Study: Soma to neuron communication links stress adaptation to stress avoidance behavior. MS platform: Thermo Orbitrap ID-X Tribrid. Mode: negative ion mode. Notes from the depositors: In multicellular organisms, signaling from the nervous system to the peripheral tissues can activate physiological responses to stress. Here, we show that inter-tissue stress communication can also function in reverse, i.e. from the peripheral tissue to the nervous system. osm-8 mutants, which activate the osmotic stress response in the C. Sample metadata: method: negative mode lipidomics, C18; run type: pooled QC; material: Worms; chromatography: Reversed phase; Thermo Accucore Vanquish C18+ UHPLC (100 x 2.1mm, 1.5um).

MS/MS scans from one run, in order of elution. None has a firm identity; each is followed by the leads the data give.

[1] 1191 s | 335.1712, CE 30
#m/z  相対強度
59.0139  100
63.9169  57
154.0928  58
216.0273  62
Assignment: Ion formula probably C15H27O8-. Another ion of the same compound would help confirm this. Much of the strong signal is not assigned to this ion. The spectrum may be mixed.

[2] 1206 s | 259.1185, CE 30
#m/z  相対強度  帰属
56.9809  18
59.0140  58  C2H3O2-
66.9160  17
87.0084  100  C3H3O3-
111.0817  30  C7H11O-
121.0294  36  C7H5O2-
141.1382  21
184.2238  19
197.0429  19
200.8590  38
259.1189  99  C12H19O6- precursor
Assignment: The ion is C12H19O6-. A better scan would help confirm this.

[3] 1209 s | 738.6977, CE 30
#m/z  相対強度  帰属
92.7656  14
207.5733  13
392.3950  17
678.6752  100  C44H88NO3-
Assignment: [M+CH3COO]- of Cer 44:0;O2, C44H89NO3.

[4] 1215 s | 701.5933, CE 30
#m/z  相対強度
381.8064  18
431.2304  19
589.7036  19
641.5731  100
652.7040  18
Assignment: Neutral losses: C2H4O2 to 641.5731. Formula candidates: C41H81O8- 0.23. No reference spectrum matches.

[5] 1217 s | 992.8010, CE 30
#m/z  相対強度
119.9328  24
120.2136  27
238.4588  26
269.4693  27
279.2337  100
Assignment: The ion is C59H111NO8P-. A better scan would help confirm this. Much of the strong signal is not assigned to this ion.

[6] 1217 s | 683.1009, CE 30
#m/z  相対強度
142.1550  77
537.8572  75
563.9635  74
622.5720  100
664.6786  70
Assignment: Likely inorganic or metal-containing ion.

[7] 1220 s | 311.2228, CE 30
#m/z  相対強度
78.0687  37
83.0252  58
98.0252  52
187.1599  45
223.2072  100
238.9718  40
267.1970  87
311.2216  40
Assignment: The ion is C18H31O4-. A better scan would help confirm this. The spectrum may be mixed.

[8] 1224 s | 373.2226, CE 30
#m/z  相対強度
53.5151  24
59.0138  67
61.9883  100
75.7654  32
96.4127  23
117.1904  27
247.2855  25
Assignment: Ion formula probably C19H33O7-. Another ion of the same compound would help confirm this. Much of the strong signal is not assigned to this ion. The spectrum may be mixed.

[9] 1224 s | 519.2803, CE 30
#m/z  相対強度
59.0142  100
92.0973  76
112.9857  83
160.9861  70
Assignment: Ion formula probably C25H43O11-. Much of the strong signal is not assigned to this ion. The spectrum may be mixed.

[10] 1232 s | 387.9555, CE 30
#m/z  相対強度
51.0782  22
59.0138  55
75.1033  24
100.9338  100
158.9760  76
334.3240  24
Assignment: Likely inorganic or metal-containing ion. The spectrum may be mixed.

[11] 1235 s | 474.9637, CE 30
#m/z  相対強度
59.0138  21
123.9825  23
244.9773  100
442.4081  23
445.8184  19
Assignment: Likely inorganic or metal-containing ion. The spectrum may be mixed.

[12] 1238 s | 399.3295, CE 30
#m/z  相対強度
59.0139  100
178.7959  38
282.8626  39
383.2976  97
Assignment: Ion formula probably C24H47O2S-. A better scan would help confirm this. The spectrum may be mixed.

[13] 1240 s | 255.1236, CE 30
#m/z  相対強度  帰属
173.0454  100  C7H9O5-
250.2697  88
Assignment: The ion is C13H19O5-. A better scan would help confirm this. The spectrum may be mixed.

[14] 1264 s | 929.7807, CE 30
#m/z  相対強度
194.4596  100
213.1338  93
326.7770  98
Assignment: Ion formula probably C58H105O8-. A better scan would help confirm this. Much of the strong signal is not assigned to this ion.

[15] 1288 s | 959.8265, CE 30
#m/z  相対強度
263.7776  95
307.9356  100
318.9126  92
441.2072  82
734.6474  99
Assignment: Ion formula probably C60H111O8-. Much of the strong signal is not assigned to this ion.

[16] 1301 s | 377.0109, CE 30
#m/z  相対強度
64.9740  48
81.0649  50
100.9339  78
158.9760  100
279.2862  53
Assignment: Likely inorganic or metal-containing ion.

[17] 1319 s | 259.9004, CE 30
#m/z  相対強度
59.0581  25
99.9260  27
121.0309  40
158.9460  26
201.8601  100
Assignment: Likely inorganic or metal-containing ion. The spectrum may be mixed.

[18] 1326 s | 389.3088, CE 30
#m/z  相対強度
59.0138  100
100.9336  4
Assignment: Formula candidates: C22H45O3S- 0.47. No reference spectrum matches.

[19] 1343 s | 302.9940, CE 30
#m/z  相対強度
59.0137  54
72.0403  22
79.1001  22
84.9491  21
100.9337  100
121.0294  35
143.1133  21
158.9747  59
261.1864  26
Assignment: Likely inorganic or metal-containing ion. The spectrum may be mixed.

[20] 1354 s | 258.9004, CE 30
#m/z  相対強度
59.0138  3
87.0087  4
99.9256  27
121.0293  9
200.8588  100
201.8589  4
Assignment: Likely inorganic or metal-containing ion.

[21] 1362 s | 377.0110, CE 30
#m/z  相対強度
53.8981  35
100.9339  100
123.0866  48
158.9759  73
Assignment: Likely inorganic or metal-containing ion.

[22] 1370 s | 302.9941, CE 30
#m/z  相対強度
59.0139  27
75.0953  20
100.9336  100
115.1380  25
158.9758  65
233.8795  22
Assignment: Likely inorganic or metal-containing ion. The spectrum may be mixed.

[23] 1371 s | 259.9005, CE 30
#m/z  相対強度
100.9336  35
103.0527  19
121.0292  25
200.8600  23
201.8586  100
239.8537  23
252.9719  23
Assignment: Likely inorganic or metal-containing ion. The spectrum may be mixed.

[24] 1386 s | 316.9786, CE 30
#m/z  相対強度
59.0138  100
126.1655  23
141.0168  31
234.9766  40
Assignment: Reads as salt cluster ion (C2H11O9Na6-). The spectrum may be mixed.

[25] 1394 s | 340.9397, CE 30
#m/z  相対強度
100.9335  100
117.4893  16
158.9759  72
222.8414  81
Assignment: Likely inorganic or metal-containing ion. A better scan would help confirm this.
